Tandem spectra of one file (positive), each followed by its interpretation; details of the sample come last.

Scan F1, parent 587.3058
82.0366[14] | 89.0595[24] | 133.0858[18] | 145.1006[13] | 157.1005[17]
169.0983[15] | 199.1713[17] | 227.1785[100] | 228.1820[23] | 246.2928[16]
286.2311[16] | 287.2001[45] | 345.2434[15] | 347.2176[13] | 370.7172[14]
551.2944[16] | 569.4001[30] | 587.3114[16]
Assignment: Ion formula probably C29H47O12+. RT = 347 s

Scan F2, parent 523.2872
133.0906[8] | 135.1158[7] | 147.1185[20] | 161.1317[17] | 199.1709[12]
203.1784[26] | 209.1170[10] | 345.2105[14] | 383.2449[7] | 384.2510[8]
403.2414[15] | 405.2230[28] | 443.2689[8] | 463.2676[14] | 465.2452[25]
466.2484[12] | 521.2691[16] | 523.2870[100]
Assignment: C26H44NaO9+; most likely C26H44O9 as [M+Na]+. No structure assigned. RT = 348 s

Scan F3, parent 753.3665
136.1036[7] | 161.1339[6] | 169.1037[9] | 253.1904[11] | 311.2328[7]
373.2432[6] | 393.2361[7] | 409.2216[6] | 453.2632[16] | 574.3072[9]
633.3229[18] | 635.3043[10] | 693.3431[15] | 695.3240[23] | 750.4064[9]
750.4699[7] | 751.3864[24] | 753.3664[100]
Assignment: Ion formula probably C36H58NaO15+. A better scan would help confirm this. RT = 349 s

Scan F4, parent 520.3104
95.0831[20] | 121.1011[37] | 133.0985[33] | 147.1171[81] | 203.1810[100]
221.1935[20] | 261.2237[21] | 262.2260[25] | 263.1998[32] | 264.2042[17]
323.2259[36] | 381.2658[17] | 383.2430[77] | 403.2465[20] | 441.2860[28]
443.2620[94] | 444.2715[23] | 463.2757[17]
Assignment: Ion formula C25H46NO10+; adduct and structure open. A better scan would help confirm this. (p = 0.94). RT = 350 s.
Peak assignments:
121.1011: C9H13+
147.1171: C11H15+
263.1998: C17H27O2+
383.2430: C21H35O6+
403.2465: C24H35O5+
441.2860: C24H41O7+
443.2620: C23H39O8+
444.2715: C23H40O8+•

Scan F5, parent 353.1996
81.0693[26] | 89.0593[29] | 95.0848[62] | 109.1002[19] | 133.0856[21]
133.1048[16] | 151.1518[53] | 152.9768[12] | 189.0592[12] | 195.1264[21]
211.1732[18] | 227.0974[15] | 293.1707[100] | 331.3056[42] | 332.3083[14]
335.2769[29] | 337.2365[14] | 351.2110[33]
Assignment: Low-mass fragments fit 109.1002 C8H13+, 95.0848 C7H11+, 89.0593 C4H9O2+, 81.0693 C6H9+. Often a marker: 89.0593 (polyethylene glycol unit); isomers are possible. RT = 350 s

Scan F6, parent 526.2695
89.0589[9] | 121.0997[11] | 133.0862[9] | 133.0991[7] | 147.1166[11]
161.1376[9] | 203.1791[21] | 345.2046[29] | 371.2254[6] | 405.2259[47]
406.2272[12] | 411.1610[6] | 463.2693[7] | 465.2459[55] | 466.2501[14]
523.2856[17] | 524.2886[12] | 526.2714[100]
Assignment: Low-mass fragments fit 147.1166 C11H15+, 89.0589 C4H9O2+. Often a marker: 89.0589 (polyethylene glycol unit); isomers are possible. RT = 351 s

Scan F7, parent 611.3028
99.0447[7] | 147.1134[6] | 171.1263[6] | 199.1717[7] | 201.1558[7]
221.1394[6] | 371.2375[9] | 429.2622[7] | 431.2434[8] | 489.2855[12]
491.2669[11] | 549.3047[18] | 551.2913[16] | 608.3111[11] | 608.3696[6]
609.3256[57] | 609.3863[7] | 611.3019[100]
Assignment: Ion formula probably C29H48NaO12+. A better scan would help confirm this. RT = 351 s

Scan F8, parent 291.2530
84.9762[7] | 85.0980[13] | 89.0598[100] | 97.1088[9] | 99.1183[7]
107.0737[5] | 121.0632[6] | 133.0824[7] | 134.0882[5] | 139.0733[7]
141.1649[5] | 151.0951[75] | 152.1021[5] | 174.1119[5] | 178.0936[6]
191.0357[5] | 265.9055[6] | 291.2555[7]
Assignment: C16H35O4+; most likely C16H34O4 as [M+H]+. No structure assigned. Class: Organooxygen compounds. A better scan would help confirm this. (p = 0.90). RT = 352 s.
Candidates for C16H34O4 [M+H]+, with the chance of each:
2-[2-(2-decoxyethoxy)ethoxy]ethanol, CCCCCCCCCCOCCOCCOCCO: 0.39
other: 0.61

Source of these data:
Source: Homo sapiens
MS platform: maXis impact HD
Study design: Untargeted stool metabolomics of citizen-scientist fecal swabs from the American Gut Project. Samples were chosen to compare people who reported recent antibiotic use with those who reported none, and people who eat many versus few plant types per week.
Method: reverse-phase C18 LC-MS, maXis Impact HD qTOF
Material: stool (fecal swab)
Extract: 90% ethanol-water
Title: American Gut Phase 1 - Metabolomics
Accession: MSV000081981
